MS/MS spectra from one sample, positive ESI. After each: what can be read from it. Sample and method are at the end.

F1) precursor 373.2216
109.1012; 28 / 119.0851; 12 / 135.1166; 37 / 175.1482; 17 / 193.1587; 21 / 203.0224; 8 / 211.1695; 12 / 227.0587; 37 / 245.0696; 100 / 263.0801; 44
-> Likely formula C19H32O7 ([M+H]+, ion C19H33O7+). Some main peaks are unassigned, so the spectrum may be mixed. RT 3.1 min.

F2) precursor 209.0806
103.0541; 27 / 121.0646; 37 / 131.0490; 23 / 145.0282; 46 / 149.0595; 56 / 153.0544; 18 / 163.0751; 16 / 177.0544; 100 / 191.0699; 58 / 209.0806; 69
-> Tentatively Sinapaldehyde, COc1cc(C=CC=O)cc(OC)c1O (C11H12O4, [M+H]+). Estimated probability 0.64. RT 3.1 min.
Peak formulas, by exact mass: m/z 209.0806 precursor | m/z 191.0699 C11H11O3+ | m/z 177.0544 C10H9O3+ | m/z 163.0751 C10H11O2+ | m/z 153.0544 C8H9O3+ | m/z 149.0595 C9H9O2+ | m/z 145.0282 C9H5O2+ | m/z 131.0490 C9H7O+ | m/z 121.0646 C8H9O+ | m/z 103.0541 C8H7+
Candidates for C11H12O4 [M+H]+, with the chance of each: Sinapaldehyde, COc1cc(C=CC=O)cc(OC)c1O (0.64) | 6,8-dimethoxy-2H-chromen-7-ol, COc1cc2c(c(OC)c1O)OCC=C2 (0.05) | C=CCC1=CC(=O)C(OC)=C(OC)C1=O (in silico) (0.03) | not listed (0.28)

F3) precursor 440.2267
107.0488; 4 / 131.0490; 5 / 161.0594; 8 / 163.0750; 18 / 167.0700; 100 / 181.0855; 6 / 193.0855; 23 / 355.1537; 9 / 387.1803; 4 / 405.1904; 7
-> Tentatively 5,5'-Dimethoxysecoisolariciresinol, COc1cc(CC(CO)C(CO)Cc2cc(OC)c(O)c(OC)c2)cc(OC)c1O (C22H30O8, [M+NH4]+). Likely class: Dibenzylbutane lignans. Estimated probability 0.54. RT 3.1 min.
Peak formulas, by exact mass: m/z 405.1904 C22H29O7+ | m/z 387.1803 C22H27O6+ | m/z 355.1537 C21H23O5+ | m/z 193.0855 C11H13O3+ | m/z 181.0855 C10H13O3+ | m/z 167.0700 C9H11O3+ | m/z 163.0750 C10H11O2+ | m/z 161.0594 C10H9O2+ | m/z 131.0490 C9H7O+
Candidates for C22H30O8 [M+NH4]+, with the chance of each: 5,5'-Dimethoxysecoisolariciresinol, COc1cc(CC(CO)C(CO)Cc2cc(OC)c(O)c(OC)c2)cc(OC)c1O (0.54) | not listed (0.46)

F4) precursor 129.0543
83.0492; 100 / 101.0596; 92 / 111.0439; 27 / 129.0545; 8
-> Likely formula C6H8O3 ([M+H]+, ion C6H9O3+). Estimated probability 0.89. RT 3.1 min.
Peak formulas, by exact mass: m/z 129.0545 precursor | m/z 111.0439 C6H7O2+ | m/z 101.0596 C5H9O2+ | m/z 83.0492 C5H7O+

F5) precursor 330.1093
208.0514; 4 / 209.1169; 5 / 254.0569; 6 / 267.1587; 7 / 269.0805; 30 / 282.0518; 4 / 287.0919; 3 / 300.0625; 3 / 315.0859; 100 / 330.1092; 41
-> Reads as metal adduct ion. Estimated probability 0.59. RT 3.1 min.

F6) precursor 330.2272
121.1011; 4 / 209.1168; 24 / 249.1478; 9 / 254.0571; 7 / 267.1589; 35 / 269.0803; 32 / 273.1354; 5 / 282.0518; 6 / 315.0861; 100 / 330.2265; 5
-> Ion formula C17H32NO5+; adduct and structure open. A better scan would help confirm this. Some main peaks are unassigned, so the spectrum may be mixed. RT 3.1 min.

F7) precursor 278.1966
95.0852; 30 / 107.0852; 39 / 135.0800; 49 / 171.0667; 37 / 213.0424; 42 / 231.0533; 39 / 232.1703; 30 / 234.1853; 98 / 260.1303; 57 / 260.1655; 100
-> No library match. No formula scored well. RT 3.1 min.

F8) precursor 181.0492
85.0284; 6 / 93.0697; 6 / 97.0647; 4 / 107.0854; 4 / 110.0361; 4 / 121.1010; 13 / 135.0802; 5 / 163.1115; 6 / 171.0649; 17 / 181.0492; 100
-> Ion formula C9H9O4+; adduct and structure open. RT 3.2 min.

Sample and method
Organism listed for the study: Homo sapiens
Instrument: Q Exactive
Preparation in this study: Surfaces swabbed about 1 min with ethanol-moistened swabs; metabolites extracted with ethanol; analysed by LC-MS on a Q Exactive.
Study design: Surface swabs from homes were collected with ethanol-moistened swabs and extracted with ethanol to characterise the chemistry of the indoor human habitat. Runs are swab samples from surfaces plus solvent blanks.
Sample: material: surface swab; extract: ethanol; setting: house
Title: Homechem LCMS data
